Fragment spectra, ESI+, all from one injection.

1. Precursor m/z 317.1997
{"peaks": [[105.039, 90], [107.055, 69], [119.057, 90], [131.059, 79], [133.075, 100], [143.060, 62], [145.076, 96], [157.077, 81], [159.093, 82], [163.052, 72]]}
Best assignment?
Low-mass fragments fit 143.060 C9H7N2+. No formula scored well. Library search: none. Observed at 3.7 min.

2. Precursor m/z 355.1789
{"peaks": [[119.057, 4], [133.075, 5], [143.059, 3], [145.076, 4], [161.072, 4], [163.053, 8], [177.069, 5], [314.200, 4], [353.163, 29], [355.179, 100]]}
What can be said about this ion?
Formula candidates: C17H28N2O4P+, score 0.14. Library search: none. Observed at 3.7 min.

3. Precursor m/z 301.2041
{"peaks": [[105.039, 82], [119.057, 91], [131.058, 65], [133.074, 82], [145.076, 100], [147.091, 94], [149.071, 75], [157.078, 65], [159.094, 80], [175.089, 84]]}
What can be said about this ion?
No formula scored well. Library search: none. Observed at 3.7 min.

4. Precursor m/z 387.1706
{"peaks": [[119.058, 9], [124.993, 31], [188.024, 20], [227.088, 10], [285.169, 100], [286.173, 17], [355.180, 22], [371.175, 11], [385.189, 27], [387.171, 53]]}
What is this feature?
No formula scored well. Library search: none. Observed at 3.7 min.

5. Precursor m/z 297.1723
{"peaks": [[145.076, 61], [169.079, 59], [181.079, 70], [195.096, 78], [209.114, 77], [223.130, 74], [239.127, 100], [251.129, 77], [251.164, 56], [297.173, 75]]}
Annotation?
Losses from the precursor: C2H6O to 251.129. No formula scored well. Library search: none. Observed at 3.8 min.

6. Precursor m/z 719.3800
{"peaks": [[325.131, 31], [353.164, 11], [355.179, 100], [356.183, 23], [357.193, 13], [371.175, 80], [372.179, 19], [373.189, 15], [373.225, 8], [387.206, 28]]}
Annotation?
Formula candidates: C34H59N2O12S+, score 0.20. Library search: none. Observed at 3.8 min.

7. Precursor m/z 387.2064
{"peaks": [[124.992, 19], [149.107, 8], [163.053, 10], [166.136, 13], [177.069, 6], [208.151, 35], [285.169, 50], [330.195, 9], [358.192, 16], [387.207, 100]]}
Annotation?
Low-mass fragments fit 149.107 C9H13N2+. No formula scored well. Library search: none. Observed at 3.9 min.

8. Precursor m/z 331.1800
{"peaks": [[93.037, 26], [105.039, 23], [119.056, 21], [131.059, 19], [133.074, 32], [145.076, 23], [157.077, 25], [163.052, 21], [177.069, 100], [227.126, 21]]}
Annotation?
No formula scored well. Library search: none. Observed at 3.9 min.

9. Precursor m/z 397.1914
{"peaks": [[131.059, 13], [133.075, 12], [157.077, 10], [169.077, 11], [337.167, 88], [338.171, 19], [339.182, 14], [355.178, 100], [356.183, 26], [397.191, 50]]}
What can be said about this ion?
No formula scored well. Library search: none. Observed at 3.9 min.

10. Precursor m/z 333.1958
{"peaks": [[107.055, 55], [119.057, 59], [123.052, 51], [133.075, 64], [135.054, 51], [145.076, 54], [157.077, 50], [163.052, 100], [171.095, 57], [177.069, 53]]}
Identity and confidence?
No formula scored well. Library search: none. Observed at 4.0 min.

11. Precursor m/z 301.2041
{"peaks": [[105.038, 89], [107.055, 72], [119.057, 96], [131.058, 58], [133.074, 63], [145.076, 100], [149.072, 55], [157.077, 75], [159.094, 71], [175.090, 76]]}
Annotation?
No formula scored well. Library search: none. Observed at 4.0 min.

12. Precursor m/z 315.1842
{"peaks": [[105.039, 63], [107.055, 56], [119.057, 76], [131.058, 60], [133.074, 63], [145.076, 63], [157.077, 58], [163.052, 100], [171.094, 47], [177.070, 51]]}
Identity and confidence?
No formula scored well. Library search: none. Observed at 4.0 min.

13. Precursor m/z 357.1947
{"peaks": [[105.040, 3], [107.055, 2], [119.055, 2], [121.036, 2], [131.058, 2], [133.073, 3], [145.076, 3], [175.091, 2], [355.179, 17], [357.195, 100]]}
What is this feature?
Formula candidates: C17H30N2O4P+, score 0.52. Top candidate: [M+H]+ of C17H29N2O4P. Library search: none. Observed at 4.0 min.

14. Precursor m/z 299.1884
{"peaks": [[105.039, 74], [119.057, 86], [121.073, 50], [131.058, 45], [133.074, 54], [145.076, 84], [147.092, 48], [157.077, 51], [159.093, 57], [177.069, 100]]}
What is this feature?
No formula scored well. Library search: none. Observed at 4.0 min.

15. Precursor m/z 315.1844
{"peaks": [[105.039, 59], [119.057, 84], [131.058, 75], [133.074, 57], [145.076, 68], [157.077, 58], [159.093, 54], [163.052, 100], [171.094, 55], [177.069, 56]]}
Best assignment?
No formula scored well. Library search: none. Observed at 4.0 min.

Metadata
Organism or sample type: Sarcophyton glaucum
MS platform: maXis
Sample metadata: latitude and longitude as deposited: 7.54 N, 134.47 E; method: C18 reverse phase, ESI positive, maXis; material: soft coral tissue, dried; genotype: clade D; extract: dichloromethane-methanol (1:1)
Study: Sarcophyton coral samples from Palau
Keywords: coral
Accession: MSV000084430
